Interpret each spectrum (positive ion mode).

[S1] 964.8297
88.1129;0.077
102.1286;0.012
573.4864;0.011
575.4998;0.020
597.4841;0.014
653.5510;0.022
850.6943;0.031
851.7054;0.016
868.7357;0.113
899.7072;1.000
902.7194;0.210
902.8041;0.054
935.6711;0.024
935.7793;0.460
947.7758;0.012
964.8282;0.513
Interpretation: Tentative composition C62H110NO6+. A better scan would help confirm this. Much of the strong signal is not assigned to this ion. Eluted at 10.0 min.

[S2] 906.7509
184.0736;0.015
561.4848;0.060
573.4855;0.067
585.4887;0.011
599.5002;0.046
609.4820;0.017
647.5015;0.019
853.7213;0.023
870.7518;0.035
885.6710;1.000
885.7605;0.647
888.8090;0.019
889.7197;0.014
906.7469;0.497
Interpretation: The ion is C58H100NO6+. Much of the strong signal is not assigned to this ion. Eluted at 10.0 min.

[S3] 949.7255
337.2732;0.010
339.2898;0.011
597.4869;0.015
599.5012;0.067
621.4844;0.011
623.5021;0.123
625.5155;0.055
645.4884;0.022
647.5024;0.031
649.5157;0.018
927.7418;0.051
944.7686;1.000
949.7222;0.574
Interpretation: Tentative composition C61H98NaO6+. Another ion of the same compound would help confirm this. Much of the strong signal is not assigned to this ion. Eluted at 10.0 min.

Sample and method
Organism or sample type: Homo sapiens
Material: plasma
Data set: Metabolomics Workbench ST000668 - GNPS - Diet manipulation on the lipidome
